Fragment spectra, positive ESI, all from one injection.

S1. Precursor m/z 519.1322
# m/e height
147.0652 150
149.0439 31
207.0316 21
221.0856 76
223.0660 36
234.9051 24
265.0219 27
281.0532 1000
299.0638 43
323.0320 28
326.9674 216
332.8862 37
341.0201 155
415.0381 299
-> Likely siloxane background ion. (p = 0.95). Retention time: 1.2 min.

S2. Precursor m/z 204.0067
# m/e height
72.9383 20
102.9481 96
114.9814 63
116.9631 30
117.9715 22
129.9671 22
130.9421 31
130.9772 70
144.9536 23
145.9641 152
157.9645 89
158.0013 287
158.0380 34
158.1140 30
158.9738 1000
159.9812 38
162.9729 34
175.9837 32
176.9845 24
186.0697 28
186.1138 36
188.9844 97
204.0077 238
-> Likely inorganic or metal-containing ion. (p = 0.80). Retention time: 1.9 min.

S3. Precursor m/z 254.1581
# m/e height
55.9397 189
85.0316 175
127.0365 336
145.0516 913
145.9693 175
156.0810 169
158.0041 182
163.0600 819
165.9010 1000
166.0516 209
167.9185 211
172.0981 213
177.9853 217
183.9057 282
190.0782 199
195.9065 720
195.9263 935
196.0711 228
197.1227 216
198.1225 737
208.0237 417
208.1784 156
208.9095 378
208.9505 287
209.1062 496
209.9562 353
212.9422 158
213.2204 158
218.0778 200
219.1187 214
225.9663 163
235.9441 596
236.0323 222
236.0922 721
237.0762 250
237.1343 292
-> Tentative composition C10H24NO6+. A better scan would help confirm this. Some main peaks are unassigned, so the spectrum may be mixed. Retention time: 8.2 min.

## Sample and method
Source: Aspergillus sydowii
MS platform: TripleTOF 5600
Preparation in this study: Cell-free supernatant lyophilized, extracted with cold acetone, resuspended in water:acetonitrile 95:5. Phenyl-Hexyl nanoLC, TripleTOF 5600+ ESI positive, data-dependent acquisition.
Study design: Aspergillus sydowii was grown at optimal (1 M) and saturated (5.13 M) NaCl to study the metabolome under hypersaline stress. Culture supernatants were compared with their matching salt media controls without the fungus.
Time: 4 days
Treatment: 5.13 M NaCl
Material: culture supernatant
Strain: EXF-12860
Method: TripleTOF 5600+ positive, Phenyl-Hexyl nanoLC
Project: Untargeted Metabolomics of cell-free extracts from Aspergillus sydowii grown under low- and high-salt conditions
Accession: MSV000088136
